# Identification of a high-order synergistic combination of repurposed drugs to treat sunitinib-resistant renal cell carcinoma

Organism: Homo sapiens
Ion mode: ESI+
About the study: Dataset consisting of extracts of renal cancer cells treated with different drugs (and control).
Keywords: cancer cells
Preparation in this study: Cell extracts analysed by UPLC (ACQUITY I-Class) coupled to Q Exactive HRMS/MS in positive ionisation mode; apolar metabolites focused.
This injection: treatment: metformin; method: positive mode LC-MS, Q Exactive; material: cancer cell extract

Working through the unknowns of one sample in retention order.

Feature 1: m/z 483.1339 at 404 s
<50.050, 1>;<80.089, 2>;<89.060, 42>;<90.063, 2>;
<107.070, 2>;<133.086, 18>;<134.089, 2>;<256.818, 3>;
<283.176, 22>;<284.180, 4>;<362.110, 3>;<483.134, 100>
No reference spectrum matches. Ranked ion formulas (unconfirmed): C22H24N2NaO9+ 0.09.

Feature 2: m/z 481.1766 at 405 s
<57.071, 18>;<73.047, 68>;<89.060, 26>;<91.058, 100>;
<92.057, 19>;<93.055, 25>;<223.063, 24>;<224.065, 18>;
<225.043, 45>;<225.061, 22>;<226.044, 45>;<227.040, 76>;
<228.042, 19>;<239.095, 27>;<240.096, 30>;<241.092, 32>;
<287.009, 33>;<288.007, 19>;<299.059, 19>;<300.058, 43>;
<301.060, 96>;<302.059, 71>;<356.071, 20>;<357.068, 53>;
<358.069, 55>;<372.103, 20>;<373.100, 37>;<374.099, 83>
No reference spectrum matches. Formula: undetermined.

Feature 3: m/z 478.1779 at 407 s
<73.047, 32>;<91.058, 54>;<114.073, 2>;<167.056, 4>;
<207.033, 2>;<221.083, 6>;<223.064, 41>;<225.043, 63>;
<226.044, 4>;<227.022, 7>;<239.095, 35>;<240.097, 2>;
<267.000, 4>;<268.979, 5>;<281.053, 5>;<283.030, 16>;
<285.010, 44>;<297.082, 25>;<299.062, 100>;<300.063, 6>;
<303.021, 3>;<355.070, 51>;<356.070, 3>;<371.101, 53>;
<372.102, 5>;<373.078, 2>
Likely siloxane background ion. Confidence 0.95.

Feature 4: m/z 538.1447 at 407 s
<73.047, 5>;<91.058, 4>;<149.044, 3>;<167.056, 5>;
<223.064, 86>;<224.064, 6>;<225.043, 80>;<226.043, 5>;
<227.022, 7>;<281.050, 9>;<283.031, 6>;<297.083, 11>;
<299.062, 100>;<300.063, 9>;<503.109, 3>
Likely siloxane background ion. Confidence 0.95.

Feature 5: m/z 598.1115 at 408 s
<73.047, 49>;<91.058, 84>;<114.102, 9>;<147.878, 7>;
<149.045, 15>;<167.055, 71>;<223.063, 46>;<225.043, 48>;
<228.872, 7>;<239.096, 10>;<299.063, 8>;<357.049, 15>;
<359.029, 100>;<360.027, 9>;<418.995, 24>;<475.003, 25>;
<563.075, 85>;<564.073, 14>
Likely siloxane background ion. Confidence 0.95.

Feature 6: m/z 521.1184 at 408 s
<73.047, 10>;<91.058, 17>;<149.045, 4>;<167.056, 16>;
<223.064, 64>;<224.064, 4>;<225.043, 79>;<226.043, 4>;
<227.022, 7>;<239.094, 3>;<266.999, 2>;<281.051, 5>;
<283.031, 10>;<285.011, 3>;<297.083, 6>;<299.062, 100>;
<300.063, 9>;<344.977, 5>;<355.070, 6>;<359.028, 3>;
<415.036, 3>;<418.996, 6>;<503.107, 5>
Likely siloxane background ion. Confidence 0.95.

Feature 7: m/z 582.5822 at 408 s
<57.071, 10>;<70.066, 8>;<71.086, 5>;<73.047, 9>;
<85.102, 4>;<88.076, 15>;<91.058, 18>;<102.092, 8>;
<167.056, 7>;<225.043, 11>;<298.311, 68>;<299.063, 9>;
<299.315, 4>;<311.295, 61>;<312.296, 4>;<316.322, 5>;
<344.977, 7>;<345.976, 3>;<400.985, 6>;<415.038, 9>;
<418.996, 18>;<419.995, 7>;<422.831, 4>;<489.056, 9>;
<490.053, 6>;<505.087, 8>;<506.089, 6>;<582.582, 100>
Ion formula C37H76NO3+; adduct and structure open. This scan alone may not settle the call. Confidence 0.96.
Assigned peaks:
  57.071: C4H9+
  71.086: C5H11+
  85.102: C6H13+
  298.311: C19H40NO+
  311.295: C20H39O2+
  316.322: C19H42NO2+
  582.582: precursor

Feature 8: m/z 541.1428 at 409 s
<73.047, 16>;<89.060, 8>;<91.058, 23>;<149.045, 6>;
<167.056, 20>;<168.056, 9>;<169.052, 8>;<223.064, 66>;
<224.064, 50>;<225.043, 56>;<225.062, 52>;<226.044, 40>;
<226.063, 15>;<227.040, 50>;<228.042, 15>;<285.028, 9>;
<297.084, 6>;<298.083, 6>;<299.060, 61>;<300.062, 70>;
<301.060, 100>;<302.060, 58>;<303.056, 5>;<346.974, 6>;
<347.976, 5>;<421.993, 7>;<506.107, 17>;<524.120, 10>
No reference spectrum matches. Formula: undetermined. Mass differences fit H2O + NH3 to 506.107.

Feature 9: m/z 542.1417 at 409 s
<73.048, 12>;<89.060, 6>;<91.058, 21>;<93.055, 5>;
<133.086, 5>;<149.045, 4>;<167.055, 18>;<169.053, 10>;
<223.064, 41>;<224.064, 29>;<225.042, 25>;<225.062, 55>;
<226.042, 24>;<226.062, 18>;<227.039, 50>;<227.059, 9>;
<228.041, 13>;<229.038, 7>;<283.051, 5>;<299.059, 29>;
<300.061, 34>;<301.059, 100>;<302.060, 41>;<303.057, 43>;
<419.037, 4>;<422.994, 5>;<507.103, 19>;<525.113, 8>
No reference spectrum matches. Formula: undetermined. Mass differences fit H2O + NH3 to 507.103.

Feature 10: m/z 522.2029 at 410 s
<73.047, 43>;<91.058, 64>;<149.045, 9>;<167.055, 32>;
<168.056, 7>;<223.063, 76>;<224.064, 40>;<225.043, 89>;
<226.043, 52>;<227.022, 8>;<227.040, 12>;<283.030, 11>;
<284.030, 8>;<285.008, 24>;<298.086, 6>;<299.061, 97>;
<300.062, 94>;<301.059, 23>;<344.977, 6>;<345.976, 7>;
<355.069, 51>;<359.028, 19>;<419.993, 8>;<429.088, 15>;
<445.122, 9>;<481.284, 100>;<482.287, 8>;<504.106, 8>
Likely siloxane background ion. Confidence 0.95.

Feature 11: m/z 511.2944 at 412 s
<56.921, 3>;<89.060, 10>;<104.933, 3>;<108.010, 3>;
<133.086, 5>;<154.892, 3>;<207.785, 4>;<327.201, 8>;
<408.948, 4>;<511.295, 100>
Ion formula C29H45NaO4P+; adduct and structure open. Another ion of the same compound would help confirm this.

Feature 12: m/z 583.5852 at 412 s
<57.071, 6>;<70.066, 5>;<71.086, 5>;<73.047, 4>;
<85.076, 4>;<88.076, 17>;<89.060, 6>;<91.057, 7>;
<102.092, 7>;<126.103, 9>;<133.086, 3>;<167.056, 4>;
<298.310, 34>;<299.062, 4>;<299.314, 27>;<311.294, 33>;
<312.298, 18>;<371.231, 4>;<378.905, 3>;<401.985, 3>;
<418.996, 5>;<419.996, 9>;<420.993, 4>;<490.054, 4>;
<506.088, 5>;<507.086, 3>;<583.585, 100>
Ion formula C37H76NO3+; adduct and structure open. What was isolated is the M+1 isotope of that ion. Confidence 0.94.

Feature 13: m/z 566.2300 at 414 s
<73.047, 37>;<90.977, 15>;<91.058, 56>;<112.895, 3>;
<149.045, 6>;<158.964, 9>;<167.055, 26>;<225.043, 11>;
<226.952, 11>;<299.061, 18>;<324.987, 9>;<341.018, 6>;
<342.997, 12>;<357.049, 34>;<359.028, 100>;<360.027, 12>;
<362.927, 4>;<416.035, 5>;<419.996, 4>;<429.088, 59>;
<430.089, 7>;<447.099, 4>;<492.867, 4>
Likely siloxane background ion. Confidence 0.95.

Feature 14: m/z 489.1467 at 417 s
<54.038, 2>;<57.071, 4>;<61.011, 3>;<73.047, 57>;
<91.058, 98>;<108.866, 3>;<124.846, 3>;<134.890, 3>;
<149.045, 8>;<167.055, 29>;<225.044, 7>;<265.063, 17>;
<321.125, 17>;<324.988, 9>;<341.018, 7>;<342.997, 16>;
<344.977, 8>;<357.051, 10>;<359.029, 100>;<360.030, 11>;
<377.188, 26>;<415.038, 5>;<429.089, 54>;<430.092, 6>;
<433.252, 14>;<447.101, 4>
Likely siloxane background ion. Confidence 0.95.

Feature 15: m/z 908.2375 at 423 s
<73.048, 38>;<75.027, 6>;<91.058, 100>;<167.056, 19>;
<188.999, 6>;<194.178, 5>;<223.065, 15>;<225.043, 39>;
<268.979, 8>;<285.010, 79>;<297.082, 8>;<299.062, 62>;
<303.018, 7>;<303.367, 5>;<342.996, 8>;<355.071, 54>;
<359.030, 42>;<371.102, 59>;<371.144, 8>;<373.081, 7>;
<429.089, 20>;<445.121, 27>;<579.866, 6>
Likely siloxane background ion. Confidence 0.95.

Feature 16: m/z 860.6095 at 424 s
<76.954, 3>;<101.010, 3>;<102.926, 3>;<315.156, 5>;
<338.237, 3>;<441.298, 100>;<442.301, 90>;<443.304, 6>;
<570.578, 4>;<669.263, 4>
Ion formula C52H84NaO8+; adduct and structure open. What was isolated is the M+1 isotope of that ion. Confidence 0.92.

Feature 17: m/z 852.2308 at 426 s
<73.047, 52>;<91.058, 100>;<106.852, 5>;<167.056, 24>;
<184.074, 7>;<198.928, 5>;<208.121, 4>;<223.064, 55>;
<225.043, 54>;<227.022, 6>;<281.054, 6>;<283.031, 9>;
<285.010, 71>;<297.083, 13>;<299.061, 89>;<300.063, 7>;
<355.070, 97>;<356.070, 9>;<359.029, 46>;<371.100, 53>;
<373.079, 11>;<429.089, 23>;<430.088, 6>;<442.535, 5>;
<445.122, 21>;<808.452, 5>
Likely siloxane background ion. Confidence 0.95.

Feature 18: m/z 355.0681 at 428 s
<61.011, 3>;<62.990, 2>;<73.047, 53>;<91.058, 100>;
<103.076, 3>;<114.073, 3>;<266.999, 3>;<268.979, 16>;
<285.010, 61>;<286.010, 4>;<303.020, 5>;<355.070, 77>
Likely siloxane background ion. Confidence 0.95.

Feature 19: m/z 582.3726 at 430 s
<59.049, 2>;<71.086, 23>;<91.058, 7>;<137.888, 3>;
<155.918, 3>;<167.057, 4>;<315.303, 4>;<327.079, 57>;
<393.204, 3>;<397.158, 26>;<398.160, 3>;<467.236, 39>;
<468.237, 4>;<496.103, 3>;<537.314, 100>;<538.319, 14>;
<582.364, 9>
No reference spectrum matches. Formula: undetermined. Mass differences fit C2H7N to 537.314.
